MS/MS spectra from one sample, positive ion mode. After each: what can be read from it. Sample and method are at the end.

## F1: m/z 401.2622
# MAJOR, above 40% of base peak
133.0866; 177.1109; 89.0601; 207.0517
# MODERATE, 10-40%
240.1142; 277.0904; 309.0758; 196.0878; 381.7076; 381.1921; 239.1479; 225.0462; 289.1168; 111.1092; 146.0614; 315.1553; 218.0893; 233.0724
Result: By mass alone: 89.0601 C4H9O2+. Possible markers: 89.0601 (polyethylene glycol unit). Eluted at 3.2 min.

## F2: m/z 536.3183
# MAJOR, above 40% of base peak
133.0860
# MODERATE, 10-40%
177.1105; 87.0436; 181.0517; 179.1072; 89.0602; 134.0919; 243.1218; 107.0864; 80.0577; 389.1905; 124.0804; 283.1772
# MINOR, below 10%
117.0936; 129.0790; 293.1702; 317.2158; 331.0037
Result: By mass alone: 107.0864 C8H11+, 89.0602 C4H9O2+, 87.0436 C4H7O2+. Possible markers: 89.0602 (polyethylene glycol unit). Eluted at 3.5 min.

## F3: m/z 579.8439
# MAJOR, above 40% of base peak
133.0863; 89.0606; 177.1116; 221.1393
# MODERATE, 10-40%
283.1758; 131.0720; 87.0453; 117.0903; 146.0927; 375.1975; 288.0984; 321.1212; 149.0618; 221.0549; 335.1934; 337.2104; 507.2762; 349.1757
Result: By mass alone: 89.0606 C4H9O2+. Possible markers: 89.0606 (polyethylene glycol unit). Eluted at 3.5 min.

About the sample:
Source: Homo sapiens
MS platform: maXis
Preparation in this study: Skin sampled with 50% ethanol-soaked cotton swabs, extracted with 100% methanol, internal standards sulfamethizole and sulfachloropyridazine; reverse-phase C18 LC-MS, ESI positive, maXis Impact HD.
Material: face skin swab
Time: clinic visit
Extract: methanol 100%
Clinical group: transplant recipients, chronic illness
Treatment: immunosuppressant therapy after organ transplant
Side: Right
Method: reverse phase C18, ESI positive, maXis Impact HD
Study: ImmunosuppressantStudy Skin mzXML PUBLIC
